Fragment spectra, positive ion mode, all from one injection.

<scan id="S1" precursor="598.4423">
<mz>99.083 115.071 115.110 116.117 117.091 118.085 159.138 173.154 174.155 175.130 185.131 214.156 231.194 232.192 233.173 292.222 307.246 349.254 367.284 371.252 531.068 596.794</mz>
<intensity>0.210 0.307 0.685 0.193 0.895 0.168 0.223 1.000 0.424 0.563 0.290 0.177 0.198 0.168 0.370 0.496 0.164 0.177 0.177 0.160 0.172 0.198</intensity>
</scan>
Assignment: Small ions: 118.085 C5H12NO2+. Retention time: 0.8 min.

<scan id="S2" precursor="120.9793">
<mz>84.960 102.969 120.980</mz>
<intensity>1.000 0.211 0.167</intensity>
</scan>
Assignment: Reads as calcium adduct ion (CaCH5O4+). A better scan would help confirm this. Estimated probability 0.77. Retention time: 4.1 min.

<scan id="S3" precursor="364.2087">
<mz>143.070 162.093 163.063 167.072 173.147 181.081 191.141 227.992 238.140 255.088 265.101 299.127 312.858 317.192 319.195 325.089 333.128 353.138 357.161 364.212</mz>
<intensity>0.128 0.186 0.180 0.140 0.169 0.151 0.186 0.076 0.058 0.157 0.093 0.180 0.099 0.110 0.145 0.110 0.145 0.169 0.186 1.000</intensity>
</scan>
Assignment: Tentative composition C18H31NNaO5+. This ion alone may not settle the call. Retention time: 4.5 min.

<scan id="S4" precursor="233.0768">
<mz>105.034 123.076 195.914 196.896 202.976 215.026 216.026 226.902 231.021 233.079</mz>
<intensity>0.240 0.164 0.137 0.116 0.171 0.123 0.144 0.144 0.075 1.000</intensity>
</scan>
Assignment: Tentative composition C11H14NaO4+. A better scan would help confirm this. Retention time: 6.0 min.

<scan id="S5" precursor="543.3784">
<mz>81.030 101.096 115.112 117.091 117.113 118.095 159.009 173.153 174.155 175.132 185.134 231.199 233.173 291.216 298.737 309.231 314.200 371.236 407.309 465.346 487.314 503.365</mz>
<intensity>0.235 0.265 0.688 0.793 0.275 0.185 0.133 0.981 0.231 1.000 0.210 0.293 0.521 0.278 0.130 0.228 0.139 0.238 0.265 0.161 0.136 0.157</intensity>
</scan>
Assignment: Mass differences fit C4H8 to 487.314. Small ions: 117.113 C4H13N4+. Formula candidates: C32H51N2O5+ (score 0.13, explains 92%). Retention time: 7.4 min.

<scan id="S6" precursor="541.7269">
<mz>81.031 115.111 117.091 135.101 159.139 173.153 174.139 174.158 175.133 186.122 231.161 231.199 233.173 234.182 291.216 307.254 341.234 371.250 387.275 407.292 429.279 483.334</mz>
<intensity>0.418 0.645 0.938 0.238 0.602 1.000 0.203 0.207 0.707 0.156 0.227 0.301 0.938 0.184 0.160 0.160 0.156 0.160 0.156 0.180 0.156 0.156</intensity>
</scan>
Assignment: Small ions: 135.101 C6H15O3+. Retention time: 7.4 min.

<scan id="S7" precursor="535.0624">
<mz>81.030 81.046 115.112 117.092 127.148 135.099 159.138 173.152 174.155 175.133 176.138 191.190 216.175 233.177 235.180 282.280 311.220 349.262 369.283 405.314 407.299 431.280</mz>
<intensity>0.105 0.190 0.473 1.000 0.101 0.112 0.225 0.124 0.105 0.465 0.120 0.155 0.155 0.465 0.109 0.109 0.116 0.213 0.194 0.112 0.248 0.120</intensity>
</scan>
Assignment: Small ions: 127.148 C9H19+, 81.046 C4H5N2+. Retention time: 8.1 min.

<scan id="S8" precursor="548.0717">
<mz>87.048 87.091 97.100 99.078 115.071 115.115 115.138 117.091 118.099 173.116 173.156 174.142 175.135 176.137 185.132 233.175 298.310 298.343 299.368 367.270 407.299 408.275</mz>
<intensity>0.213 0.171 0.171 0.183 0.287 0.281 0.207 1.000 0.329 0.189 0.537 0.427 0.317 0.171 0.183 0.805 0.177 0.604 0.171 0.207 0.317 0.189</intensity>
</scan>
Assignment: Small ions: 173.156 C10H21O2+, 118.099 C4H12N3O+, 97.100 C7H13+, 87.091 C4H11N2+. Retention time: 8.5 min.

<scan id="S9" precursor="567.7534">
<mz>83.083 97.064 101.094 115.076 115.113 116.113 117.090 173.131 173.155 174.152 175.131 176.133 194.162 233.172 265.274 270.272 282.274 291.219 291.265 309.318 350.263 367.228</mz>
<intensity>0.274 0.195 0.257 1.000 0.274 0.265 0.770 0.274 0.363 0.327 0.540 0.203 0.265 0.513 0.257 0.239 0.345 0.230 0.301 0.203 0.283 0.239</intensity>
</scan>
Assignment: Small ions: 115.113 C7H15O+. Retention time: 9.1 min.

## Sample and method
Organism or sample type: Homo sapiens
Acquired on: maXis
Study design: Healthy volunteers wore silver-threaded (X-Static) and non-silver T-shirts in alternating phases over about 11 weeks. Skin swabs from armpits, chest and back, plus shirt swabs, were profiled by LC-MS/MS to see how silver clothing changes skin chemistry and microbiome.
Material: skin swab, chest
Clinical group: healthy
Method: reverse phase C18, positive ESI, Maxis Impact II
Time: Week 4
Title: Lululemon clothes study
Tags: clothes, beauty
MassIVE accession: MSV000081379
